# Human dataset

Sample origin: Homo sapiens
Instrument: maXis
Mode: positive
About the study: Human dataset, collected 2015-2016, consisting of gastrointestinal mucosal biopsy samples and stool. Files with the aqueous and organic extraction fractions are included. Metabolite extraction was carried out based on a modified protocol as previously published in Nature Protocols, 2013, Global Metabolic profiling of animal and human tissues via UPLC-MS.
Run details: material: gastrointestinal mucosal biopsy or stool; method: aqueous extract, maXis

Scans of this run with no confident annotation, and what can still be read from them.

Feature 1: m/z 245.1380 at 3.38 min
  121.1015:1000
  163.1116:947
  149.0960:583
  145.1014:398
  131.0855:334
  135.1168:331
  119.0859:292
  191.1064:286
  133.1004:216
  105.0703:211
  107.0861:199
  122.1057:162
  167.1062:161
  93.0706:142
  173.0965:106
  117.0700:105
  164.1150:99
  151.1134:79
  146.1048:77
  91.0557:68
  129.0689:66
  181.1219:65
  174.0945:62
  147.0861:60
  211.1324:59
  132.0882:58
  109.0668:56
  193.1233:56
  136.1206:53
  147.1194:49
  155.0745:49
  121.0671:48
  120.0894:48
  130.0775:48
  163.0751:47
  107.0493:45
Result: Mass differences fit 3 H2O to 191.1064. Peaks explained: 163.1116 C11H15O+, 121.1015 C9H13+. Ion C12H21O5+, likely [M+H]+ of C12H20O5; structure open. Confidence 0.87.

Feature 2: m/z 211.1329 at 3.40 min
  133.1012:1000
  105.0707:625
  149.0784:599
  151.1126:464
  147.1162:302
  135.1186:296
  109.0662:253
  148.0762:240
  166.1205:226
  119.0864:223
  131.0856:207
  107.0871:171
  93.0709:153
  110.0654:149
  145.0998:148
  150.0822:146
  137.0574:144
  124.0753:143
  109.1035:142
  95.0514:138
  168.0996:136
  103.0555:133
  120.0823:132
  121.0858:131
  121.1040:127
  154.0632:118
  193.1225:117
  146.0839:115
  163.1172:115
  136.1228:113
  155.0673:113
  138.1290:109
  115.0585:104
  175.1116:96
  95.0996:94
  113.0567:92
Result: Mass differences fit H2O to 193.1225, C2H4O2 to 151.1126. Fragments with one fitting formula: 151.1126 C10H15O+, 133.1012 C10H13+, 105.0707 C8H9+.

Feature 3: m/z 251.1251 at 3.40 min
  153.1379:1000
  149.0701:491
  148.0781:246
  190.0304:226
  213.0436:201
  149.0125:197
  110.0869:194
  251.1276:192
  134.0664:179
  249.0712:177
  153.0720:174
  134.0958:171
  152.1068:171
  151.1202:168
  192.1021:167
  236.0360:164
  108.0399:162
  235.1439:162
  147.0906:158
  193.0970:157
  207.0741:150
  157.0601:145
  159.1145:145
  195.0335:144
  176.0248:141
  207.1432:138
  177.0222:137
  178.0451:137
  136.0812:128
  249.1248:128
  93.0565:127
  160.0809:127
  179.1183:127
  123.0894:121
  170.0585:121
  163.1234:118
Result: Tentative composition C12H20NaO4+. This spectrum alone may not be enough to confirm it. Much of the strong signal is not assigned to this ion.
